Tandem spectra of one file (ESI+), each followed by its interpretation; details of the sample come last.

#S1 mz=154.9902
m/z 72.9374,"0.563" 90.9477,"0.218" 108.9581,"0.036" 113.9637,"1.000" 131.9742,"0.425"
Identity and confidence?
Likely inorganic or metal-containing ion. Confidence 0.80. Observed at 1.1 min.

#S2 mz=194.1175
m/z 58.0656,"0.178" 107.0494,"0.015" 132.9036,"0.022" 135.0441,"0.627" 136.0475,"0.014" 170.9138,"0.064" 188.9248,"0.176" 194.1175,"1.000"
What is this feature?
Tentatively (4-carboxyphenyl)methyl-trimethylazanium, C[N+](C)(C)Cc1ccc(C(=O)O)cc1 or a related isomer (C11H16NO2, [M]+). Class: Benzene and substituted derivatives. Confidence 0.52. Observed at 1.1 min.
Candidates for C11H16NO2 [M]+, with the chance of each: (4-carboxyphenyl)methyl-trimethylazanium, C[N+](C)(C)Cc1ccc(C(=O)O)cc1 (0.39) | (3-carboxyphenyl)methyl-trimethylazanium, C[N+](C)(C)Cc1cccc(C(=O)O)c1 (0.03) | something else (0.58)
Peaks: 194.1175 = precursor | 135.0441 = C8H7O2+ loss of C3H9N | 58.0656 = C3H8N+

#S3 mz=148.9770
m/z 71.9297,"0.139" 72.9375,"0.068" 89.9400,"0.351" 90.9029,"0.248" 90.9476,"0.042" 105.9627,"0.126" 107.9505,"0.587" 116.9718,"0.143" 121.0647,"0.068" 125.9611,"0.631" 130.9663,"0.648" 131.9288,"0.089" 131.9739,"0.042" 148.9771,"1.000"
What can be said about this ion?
Likely inorganic or metal-containing ion. Confidence 0.80. Observed at 1.2 min.

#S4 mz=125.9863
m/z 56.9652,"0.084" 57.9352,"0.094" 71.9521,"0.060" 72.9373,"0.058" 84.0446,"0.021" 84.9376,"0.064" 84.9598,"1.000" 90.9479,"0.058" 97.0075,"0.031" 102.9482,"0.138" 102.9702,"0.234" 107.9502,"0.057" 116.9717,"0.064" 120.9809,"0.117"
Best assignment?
Likely inorganic or metal-containing ion. Confidence 0.80. Observed at 1.2 min.

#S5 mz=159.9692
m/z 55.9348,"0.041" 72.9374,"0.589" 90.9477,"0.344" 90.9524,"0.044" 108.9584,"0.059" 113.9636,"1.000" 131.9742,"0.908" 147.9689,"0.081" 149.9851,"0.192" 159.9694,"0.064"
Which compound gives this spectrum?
Likely inorganic or metal-containing ion. Confidence 0.80. Observed at 1.5 min.

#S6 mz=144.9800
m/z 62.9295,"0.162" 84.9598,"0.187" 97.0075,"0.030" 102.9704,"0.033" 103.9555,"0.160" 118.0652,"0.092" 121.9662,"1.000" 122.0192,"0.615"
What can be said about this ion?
Likely inorganic or metal-containing ion. Confidence 0.80. Observed at 1.6 min.

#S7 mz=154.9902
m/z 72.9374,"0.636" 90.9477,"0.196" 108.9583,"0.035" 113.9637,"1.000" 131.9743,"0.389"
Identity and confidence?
Likely inorganic or metal-containing ion. Confidence 0.80. Observed at 1.6 min.

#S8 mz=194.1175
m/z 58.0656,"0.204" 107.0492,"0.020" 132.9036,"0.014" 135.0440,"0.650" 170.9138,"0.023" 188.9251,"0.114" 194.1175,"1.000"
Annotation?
Tentatively (4-carboxyphenyl)methyl-trimethylazanium, C[N+](C)(C)Cc1ccc(C(=O)O)cc1 (C11H16NO2, [M]+). Confidence 0.57. Observed at 1.6 min.
Candidates for C11H16NO2 [M]+, with the chance of each: (4-carboxyphenyl)methyl-trimethylazanium, C[N+](C)(C)Cc1ccc(C(=O)O)cc1 (0.57) | (3-carboxyphenyl)methyl-trimethylazanium, C[N+](C)(C)Cc1cccc(C(=O)O)c1 (0.06) | something else (0.37)
Peaks: 194.1175 = precursor | 135.0440 = C8H7O2+ loss of C3H9N | 58.0656 = C3H8N+

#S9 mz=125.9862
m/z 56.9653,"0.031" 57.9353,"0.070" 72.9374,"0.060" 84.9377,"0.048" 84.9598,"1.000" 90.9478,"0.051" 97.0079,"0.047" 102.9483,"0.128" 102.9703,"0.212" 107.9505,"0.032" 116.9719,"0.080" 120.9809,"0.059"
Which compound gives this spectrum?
Likely inorganic or metal-containing ion. Confidence 0.80. Observed at 1.7 min.

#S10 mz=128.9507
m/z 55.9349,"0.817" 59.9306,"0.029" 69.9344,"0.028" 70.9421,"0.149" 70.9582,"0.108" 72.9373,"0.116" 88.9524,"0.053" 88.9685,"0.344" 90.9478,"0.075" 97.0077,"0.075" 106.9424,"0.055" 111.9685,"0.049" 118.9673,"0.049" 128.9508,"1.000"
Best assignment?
Likely inorganic or metal-containing ion. Confidence 0.80. Observed at 1.7 min.

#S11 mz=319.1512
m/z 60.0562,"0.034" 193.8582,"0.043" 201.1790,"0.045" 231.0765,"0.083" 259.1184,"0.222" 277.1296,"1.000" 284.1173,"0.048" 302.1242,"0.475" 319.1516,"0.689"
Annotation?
Best ion formula, uncertain: C14H19N6O3+. Confidence 0.77. Observed at 1.9 min.
Peaks: 319.1516 = precursor | 302.1242 = C14H16N5O3+ loss of NH3 | 277.1296 = C13H17N4O3+ loss of CH2N2 | 259.1184 = C13H15N4O2+ loss of CH4N2O | 231.0765 = C12H11N2O3+ loss of C2H8N4

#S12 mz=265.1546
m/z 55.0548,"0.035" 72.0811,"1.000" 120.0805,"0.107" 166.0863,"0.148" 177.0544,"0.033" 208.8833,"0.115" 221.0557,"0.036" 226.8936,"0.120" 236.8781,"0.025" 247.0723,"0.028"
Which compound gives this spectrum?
Likely Valylphenylalanine, CC(C)C(N)C(=O)NC(Cc1ccccc1)C(=O)O or a close isomer (C14H20N2O3, [M+H]+). Class: Carboxylic acids and derivatives. Confidence 0.75. Observed at 2.0 min.
Candidates for C14H20N2O3 [M+H]+, with the chance of each: Valylphenylalanine, CC(C)C(N)C(=O)NC(Cc1ccccc1)C(=O)O (0.75) | something else (0.25)
Peaks: 166.0863 = C9H12NO2+ loss of C5H9NO | 120.0805 = C8H10N+ | 72.0811 = C4H10N+

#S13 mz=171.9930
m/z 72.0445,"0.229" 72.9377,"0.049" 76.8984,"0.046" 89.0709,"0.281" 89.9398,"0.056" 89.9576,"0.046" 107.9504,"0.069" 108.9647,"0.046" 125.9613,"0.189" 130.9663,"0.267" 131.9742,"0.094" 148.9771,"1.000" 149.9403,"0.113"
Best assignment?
Likely inorganic or metal-containing ion. Confidence 0.80. Observed at 2.0 min.

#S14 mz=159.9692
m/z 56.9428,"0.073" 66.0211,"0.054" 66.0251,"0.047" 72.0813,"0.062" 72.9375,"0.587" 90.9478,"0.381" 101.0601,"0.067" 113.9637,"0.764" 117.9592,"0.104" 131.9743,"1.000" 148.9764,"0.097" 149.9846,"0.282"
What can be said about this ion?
Likely inorganic or metal-containing ion. Confidence 0.80. Observed at 2.1 min.

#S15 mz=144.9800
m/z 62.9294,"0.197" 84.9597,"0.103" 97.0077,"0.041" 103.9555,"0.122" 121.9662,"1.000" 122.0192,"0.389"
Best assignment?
Likely inorganic or metal-containing ion. Confidence 0.80. Observed at 2.1 min.

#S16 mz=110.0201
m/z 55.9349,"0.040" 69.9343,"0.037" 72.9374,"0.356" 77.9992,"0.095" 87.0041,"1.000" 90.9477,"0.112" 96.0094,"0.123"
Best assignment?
Probably not a sample metabolite as such: magnesium adduct ion, MgC2H4N3O+. This scan alone may not settle the call. Confidence 0.90. Observed at 2.1 min.

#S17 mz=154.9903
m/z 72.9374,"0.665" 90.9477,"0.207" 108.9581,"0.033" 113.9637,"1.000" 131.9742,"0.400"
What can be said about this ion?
Likely inorganic or metal-containing ion. Confidence 0.80. Observed at 2.1 min.

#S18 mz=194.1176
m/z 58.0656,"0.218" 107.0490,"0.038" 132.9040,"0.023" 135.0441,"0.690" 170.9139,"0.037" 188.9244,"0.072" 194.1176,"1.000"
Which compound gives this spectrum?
Tentatively (4-carboxyphenyl)methyl-trimethylazanium, C[N+](C)(C)Cc1ccc(C(=O)O)cc1 (C11H16NO2, [M]+). Confidence 0.57. Observed at 2.2 min.
Candidates for C11H16NO2 [M]+, with the chance of each: (4-carboxyphenyl)methyl-trimethylazanium, C[N+](C)(C)Cc1ccc(C(=O)O)cc1 (0.57) | (3-carboxyphenyl)methyl-trimethylazanium, C[N+](C)(C)Cc1cccc(C(=O)O)c1 (0.06) | something else (0.37)
Peaks: 194.1176 = precursor | 135.0441 = C8H7O2+ loss of C3H9N | 107.0490 = C7H7O+ loss of C4H9NO | 58.0656 = C3H8N+

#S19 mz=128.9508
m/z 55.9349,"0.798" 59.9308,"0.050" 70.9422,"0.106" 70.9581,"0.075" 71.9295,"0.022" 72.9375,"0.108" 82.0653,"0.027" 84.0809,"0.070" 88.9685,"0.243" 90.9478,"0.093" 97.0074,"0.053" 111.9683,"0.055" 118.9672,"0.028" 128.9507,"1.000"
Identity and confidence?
Likely inorganic or metal-containing ion. Confidence 0.80. Observed at 2.3 min.

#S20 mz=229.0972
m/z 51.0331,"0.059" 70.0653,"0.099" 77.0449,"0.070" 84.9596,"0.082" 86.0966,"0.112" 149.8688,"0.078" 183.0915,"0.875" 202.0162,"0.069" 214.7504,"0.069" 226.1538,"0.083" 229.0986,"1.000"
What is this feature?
C13H13N2O2+; most likely C13H12N2O2 as [M+H]+. No structure assigned. This scan alone may not settle the call. Confidence 0.83. Observed at 2.3 min.
Peaks: 229.0986 = precursor | 183.0915 = C12H11N2+ loss of CH2O2 | 70.0653 = C4H8N+

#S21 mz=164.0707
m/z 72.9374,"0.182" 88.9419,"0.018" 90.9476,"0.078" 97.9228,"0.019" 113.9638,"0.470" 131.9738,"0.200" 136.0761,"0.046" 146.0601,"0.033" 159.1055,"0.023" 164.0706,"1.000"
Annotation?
Best ion formula, uncertain: C9H10NO2+. This ion alone may not settle the call. Observed at 2.3 min.

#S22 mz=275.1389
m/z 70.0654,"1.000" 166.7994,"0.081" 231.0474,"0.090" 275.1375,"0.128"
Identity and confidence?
C15H19N2O3+; most likely C15H18N2O3 as [M+H]+. No structure assigned. Confidence 0.76. Observed at 2.4 min.
Peaks: 275.1375 = precursor | 70.0654 = C4H8N+

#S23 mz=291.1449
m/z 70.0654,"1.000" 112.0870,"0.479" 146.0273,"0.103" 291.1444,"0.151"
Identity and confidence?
Best ion formula, uncertain: C14H19N4O3+. This scan alone may not settle the call. Confidence 0.70. Observed at 2.4 min.
Peaks: 291.1444 = precursor | 112.0870 = C5H10N3+ | 70.0654 = C4H8N+

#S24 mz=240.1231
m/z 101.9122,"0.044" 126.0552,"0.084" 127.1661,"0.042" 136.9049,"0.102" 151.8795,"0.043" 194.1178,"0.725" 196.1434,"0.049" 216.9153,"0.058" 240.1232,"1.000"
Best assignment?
C12H18NO4+; most likely C12H17NO4 as [M+H]+. No structure assigned. Confidence 0.83. Observed at 2.4 min.
Candidates for C12H17NO4 [M+H]+, with the chance of each: CCC(C(=O)O)N1C(=O)C2CCCCC2C1=O (0.28) | something else (0.72)
Peaks: 240.1232 = precursor | 194.1178 = C11H16NO2+ loss of CH2O2 | 126.0552 = C6H8NO2+

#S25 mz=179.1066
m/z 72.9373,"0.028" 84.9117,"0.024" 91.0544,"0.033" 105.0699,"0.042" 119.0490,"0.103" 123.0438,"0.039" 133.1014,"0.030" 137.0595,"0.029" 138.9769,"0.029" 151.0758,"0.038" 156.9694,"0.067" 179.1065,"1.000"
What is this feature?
C11H15O2+; most likely C11H14O2 as [M+H]+. No structure assigned. Confidence 0.85. Observed at 2.4 min.
Candidates for C11H14O2 [M+H]+, with the chance of each: C=CCc1ccc(OC)cc1OC (0.22) | Dmbc formate, CC(C)(Cc1ccccc1)OC=O (0.04) | something else (0.74)
Peaks: 179.1065 = precursor | 151.0758 = C9H11O2+ loss of C2H4 | 137.0595 = C8H9O2+ loss of C3H6 | 133.1014 = C10H13+ loss of CH2O2 | 123.0438 = C7H7O2+ loss of C4H8 | 119.0490 = C8H7O+ loss of C3H8O | 105.0699 = C8H9+ loss of C3H6O2 | 91.0544 = C7H7+ loss of C4H8O2

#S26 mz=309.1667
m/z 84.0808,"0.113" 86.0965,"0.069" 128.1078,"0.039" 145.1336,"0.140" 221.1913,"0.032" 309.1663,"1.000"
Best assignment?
Formula candidates: C13H21N6O3+ (score 0.09, explains 72%). Low-mass fragments fit 145.1336 C7H17N2O+, 86.0965 C5H12N+, 84.0808 C5H10N+. Possible markers: 86.0965 (leucine or isoleucine immonium), 84.0808 (lysine or pipecolate immonium). Observed at 2.4 min.

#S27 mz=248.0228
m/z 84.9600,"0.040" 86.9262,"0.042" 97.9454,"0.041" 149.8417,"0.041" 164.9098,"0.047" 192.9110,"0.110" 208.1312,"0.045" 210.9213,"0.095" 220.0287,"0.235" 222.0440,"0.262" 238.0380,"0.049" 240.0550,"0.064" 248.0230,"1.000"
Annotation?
Likely metal adduct ion. Confidence 0.53. Observed at 2.4 min.

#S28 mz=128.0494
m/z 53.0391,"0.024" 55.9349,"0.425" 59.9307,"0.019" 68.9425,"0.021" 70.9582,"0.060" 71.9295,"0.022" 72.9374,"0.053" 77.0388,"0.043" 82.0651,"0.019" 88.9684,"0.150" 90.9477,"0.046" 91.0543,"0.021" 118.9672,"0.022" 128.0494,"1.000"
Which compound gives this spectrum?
Best ion formula, uncertain: C9H6N+. This ion alone may not settle the call. Observed at 2.4 min.

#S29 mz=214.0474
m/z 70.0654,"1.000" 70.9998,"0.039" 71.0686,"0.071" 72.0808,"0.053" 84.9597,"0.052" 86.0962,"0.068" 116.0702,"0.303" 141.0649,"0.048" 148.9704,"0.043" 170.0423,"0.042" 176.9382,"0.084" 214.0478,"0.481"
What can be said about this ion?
Best ion formula, uncertain: C10H9NNaO3+. This ion alone may not settle the call. Observed at 2.4 min.

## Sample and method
Species: Mus musculus
Mass spectrometer: Q Exactive
Preparation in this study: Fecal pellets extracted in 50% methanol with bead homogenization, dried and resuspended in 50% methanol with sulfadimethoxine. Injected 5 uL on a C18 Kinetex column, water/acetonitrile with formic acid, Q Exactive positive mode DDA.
Social defeat: SHC
Setting: normal light:dark cycle
Method: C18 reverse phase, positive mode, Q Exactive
Material: feces
Latitude and longitude as deposited: 40.10 N, 107.25 W
Strain: C57BL/6N
Treatment: vehicle (borate-buffered saline)
Time: day -1
Title: ONR Primary - Stool
Keywords: GNPS, stool, sleep, metabolomics
MassIVE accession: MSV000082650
